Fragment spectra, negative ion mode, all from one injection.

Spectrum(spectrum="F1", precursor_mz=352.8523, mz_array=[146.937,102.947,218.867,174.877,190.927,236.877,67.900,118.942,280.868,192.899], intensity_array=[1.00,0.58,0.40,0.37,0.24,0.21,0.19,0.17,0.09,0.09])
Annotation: Likely inorganic or metal-containing ion. Estimated probability 0.80. RT = 482 s Energy setting: 30.

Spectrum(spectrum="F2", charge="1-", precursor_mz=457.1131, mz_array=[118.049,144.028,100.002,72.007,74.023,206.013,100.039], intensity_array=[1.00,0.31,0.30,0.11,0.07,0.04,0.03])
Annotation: No confident match or formula. RT = 503 s Energy setting: 30.

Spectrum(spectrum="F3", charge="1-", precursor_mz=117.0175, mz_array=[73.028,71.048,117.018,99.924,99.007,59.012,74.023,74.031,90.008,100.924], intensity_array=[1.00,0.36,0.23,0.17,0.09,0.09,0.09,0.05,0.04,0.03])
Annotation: Likely inorganic or metal-containing ion. A better scan would help confirm this. Estimated probability 0.78. The spectrum may be mixed. RT = 506 s Energy setting: 30.

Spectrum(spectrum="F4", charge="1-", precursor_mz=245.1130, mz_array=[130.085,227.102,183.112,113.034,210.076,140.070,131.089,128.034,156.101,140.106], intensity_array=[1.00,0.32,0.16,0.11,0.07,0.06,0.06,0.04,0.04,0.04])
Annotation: The ion is C10H17N2O5-. A better scan would help confirm this. RT = 491 s Energy setting: 30.

Spectrum(spectrum="F5", precursor_mz=265.0819, mz_array=[265.081,136.038,221.092,150.040,177.101,135.055,92.049,247.071,149.045,162.091], intensity_array=[1.00,0.80,0.69,0.57,0.40,0.25,0.21,0.18,0.17,0.16], ion=["precursor","","C11H13N2O3-","C4H8NO5-","C10H13N2O-","","","C12H11N2O4-","C5H9O5-","C10H12NO-"])
Annotation: The ion is C12H13N2O5-. Class: Carboxylic acids and derivatives. Estimated probability 1.00. RT = 492 s Energy setting: 30.

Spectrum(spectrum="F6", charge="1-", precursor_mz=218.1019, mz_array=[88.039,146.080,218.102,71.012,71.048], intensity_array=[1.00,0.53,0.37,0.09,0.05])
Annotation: The ion is C9H16NO5-. RT = 493 s Energy setting: 30.

Spectrum(spectrum="F7", charge="1-", precursor_mz=293.0533, mz_array=[257.077,125.034,134.045,167.045,78.957,164.070,128.033,201.123,293.054,258.080], intensity_array=[1.00,0.38,0.27,0.13,0.13,0.13,0.12,0.11,0.10,0.09], ion=["C10H13N2O6-","","C4H8NO4-","C7H7N2O3-","","C9H10NO2-","","","precursor",""])
Annotation: [M+Cl]- of C10H14N2O6; best candidate, uncertain: 5-Methyluridine, Cc1cn(C2OC(CO)C(O)C2O)c(=O)[nH]c1=O. Estimated probability 0.65. RT = 488 s Energy setting: 30.
Candidates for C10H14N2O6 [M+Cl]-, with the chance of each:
- 5-Methyluridine, Cc1cn(C2OC(CO)C(O)C2O)c(=O)[nH]c1=O (0.65)
- Cc1cc(=O)[nH]c(=O)n1C1OC(CO)C(O)C1O (0.05)
- Cc1cn(C2(O)CC(O)C(CO)O2)c(=O)[nH]c1=O (0.04)
- Cc1cn(C2OCC(O)(CO)C2O)c(=O)[nH]c1=O (0.04)
- not listed (0.22)

Spectrum(spectrum="F8", charge="1-", precursor_mz=491.0915, mz_array=[78.957,372.033,346.054,96.968,211.000,491.091,160.025,373.036,306.075,347.057], intensity_array=[1.00,0.97,0.87,0.39,0.18,0.14,0.13,0.10,0.09,0.08], ion=["","C11H11N5O8P-","C10H13N5O7P-","","C5H8O7P-","precursor","","","",""])
Annotation: The ion is C15H20N6O11P-. Estimated probability 0.99. RT = 487 s Energy setting: 30.

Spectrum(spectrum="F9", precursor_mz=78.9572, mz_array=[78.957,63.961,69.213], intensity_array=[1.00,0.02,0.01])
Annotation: Likely inorganic or metal-containing ion. A better scan would help confirm this. Estimated probability 0.78. RT = 484 s Energy setting: 30.

Spectrum(spectrum="F10", charge="1-", precursor_mz=582.1885, mz_array=[304.060,582.188,272.088,128.033,143.044,254.077,99.007,175.017,309.093,179.044], intensity_array=[1.00,0.81,0.74,0.60,0.47,0.25,0.23,0.23,0.19,0.18], ion=["","precursor","","","C5H7N2O3-","","","C5H7N2O3S-","","C8H7N2O3-"])
Annotation: Likely formula C21H37N5O10S2 ([M-H]-, ion C21H36N5O10S2-). Estimated probability 0.76. RT = 491 s Energy setting: 30.

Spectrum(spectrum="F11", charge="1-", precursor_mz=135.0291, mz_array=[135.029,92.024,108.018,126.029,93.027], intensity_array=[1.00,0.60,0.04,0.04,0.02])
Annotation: Ion formula probably C4H7O5-. May be an in-source fragment. RT = 486 s Energy setting: 30.

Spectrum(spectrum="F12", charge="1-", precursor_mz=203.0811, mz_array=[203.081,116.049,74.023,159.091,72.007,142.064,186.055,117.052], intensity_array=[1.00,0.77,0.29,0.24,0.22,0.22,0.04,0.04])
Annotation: The ion is C11H11N2O2-. A better scan would help confirm this. RT = 498 s Energy setting: 30.

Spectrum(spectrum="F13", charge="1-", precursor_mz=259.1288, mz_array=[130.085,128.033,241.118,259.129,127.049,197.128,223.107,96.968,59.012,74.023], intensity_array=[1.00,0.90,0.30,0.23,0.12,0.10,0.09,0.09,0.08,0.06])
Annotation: The ion is C11H19N2O5-. A better scan would help confirm this. RT = 497 s Energy setting: 30.

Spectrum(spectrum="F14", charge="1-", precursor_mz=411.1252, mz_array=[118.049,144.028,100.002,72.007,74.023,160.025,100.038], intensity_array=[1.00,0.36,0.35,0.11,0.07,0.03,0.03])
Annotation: Likely N6-Threonylcarbamoyladenosine, CC(O)C(NC(=O)Nc1ncnc2c1ncn2C1OC(CO)C(O)C1O)C(=O)O (C15H20N6O8, [M-H]-). Estimated probability 0.86. RT = 494 s Energy setting: 30.
Candidates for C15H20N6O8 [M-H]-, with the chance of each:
- N6-Threonylcarbamoyladenosine, CC(O)C(NC(=O)Nc1ncnc2c1ncn2C1OC(CO)C(O)C1O)C(=O)O (0.86)
- not listed (0.14)

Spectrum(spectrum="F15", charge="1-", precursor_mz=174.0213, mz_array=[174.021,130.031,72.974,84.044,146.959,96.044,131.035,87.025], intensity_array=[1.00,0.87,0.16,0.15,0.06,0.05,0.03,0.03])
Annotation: Ion formula probably C6H8NO3S-. RT = 497 s Energy setting: 30.

Spectrum(spectrum="F16", precursor_mz=432.1063, mz_array=[306.075,143.044,128.033,272.088,160.006,254.077,210.087,179.045,307.079,288.065], intensity_array=[1.00,0.53,0.35,0.31,0.18,0.18,0.16,0.14,0.09,0.08], ion=["C10H16N3O6S-","C5H7N2O3-","","C10H14N3O6-","C5H6NO3S-","C10H12N3O5-","C9H12N3O3-","C8H7N2O3-","","C10H14N3O5S-"])
Annotation: Likely formula C16H23N3O9S ([M-H]-, ion C16H22N3O9S-). Estimated probability 0.85. RT = 489 s Energy setting: 30.

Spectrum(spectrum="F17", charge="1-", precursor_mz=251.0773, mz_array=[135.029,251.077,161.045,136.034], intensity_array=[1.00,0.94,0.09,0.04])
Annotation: The ion is C10H11N4O4-. A better scan would help confirm this. RT = 485 s Energy setting: 30.

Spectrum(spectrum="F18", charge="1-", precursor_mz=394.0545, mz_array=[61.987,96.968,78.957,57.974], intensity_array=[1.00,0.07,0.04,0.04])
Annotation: Likely inorganic or metal-containing ion. Estimated probability 0.80. RT = 498 s Energy setting: 30.

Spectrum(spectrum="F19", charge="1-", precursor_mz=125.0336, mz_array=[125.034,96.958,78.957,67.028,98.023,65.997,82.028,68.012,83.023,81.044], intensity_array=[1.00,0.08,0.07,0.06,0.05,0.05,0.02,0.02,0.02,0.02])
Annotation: Precursor loses HCN to 98.023, C2H2O to 83.023, HNCO to 82.028, CO2 to 81.044. RT = 490 s Energy setting: 30.

Spectrum(spectrum="F20", charge="1-", precursor_mz=407.1709, mz_array=[203.081,275.102,78.957,61.987,116.048,128.033,127.050,373.140,96.968,130.086], intensity_array=[1.00,0.29,0.28,0.18,0.17,0.17,0.15,0.14,0.14,0.14], ion=["C11H11N2O2-","C14H15N2O4-","","","","","C5H7N2O2-","C22H19N3O3-•","",""])
Annotation: Ion formula probably C22H23N4O4-. This ion alone may not settle the call. Estimated probability 0.77. RT = 499 s Energy setting: 30.

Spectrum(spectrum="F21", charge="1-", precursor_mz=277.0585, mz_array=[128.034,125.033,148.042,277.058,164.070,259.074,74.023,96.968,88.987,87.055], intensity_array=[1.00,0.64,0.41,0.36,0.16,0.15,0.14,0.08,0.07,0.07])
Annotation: Ion formula probably C10H14ClN2O5-. A better scan would help confirm this. RT = 489 s Energy setting: 30.

Spectrum(spectrum="F22", charge="1-", precursor_mz=282.0831, mz_array=[150.040,282.083,151.024,133.014,151.044], intensity_array=[1.00,0.31,0.18,0.06,0.04], ion=["","precursor","C5H3N4O2-","C4H5O5-",""])
Annotation: Likely Guanosine, Nc1nc2c(ncn2C2OC(CO)C(O)C2O)c(=O)[nH]1 or a close isomer (C10H13N5O5, [M-H]-). Estimated probability 0.82. RT = 485 s Energy setting: 30.
Candidates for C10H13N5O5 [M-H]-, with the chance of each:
- Guanosine, Nc1nc2c(ncn2C2OC(CO)C(O)C2O)c(=O)[nH]1 (0.32)
- Crotonoside, Nc1nc(O)nc2c1ncn2C1OC(CO)C(O)C1O (0.06)
- not listed (0.62)

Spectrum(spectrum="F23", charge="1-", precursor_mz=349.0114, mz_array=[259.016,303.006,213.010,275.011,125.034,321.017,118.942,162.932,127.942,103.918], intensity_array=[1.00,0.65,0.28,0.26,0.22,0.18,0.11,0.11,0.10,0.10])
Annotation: Precursor loses CO to 321.017, CH2O2 to 303.006, C2H2O3 to 275.011. RT = 499 s Energy setting: 30.

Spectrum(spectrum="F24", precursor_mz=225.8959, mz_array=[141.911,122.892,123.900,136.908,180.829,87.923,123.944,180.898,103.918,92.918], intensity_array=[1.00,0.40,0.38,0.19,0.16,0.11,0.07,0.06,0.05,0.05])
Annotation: Likely inorganic or metal-containing ion. Estimated probability 0.80. RT = 482 s Energy setting: 30.

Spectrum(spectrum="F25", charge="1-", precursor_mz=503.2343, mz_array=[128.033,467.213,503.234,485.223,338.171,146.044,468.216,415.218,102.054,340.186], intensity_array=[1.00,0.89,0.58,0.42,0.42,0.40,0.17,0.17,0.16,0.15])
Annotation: Precursor loses H2O to 485.223, 2 H2O to 467.213. RT = 501 s Energy setting: 30.

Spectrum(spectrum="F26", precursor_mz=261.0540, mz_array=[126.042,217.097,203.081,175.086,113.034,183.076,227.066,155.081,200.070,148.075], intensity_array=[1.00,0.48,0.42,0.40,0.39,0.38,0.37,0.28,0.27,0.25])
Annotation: The ion is C9H13N2O5S-. A better scan would help confirm this. The spectrum may be mixed. RT = 499 s Energy setting: 30.

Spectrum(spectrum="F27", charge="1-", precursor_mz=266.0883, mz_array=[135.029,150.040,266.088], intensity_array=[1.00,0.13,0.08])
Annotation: Ion formula probably C10H12N5O4-. A better scan would help confirm this. RT = 484 s Energy setting: 30.

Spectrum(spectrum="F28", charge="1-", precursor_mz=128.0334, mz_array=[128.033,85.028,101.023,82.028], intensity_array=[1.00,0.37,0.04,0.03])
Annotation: Precursor loses HCN to 101.023, HNCO to 85.028. RT = 496 s Energy setting: 30.

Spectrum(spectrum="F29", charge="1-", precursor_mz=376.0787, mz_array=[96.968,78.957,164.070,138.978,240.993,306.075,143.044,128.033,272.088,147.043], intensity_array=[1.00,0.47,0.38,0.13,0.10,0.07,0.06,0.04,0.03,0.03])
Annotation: Likely formula C14H20NO9P ([M-H]-, ion C14H19NO9P-). Some main peaks are unassigned, so the spectrum may be mixed. RT = 487 s Energy setting: 30.

Spectrum(spectrum="F30", precursor_mz=266.0884, mz_array=[135.029,150.040,266.088], intensity_array=[1.00,0.13,0.10], ion=["C5H3N4O-","C5H4N5O-","precursor"])
Annotation: Likely formula C10H13N5O4 ([M-H]-, ion C10H12N5O4-). A better scan would help confirm this. Estimated probability 0.78. RT = 490 s Energy setting: 30.

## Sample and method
Species: Homo sapiens
Preparation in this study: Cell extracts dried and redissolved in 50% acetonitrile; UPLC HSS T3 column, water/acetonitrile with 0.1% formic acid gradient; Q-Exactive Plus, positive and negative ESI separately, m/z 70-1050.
Material: colorectal cancer cells
Treatment: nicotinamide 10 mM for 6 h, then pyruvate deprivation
Strain: RKO
Time: 72 h pyruvate deprivation
Genotype: SIRT3 knockdown (shSIRT3)
Method: negative mode, HSS T3 reversed phase
Title: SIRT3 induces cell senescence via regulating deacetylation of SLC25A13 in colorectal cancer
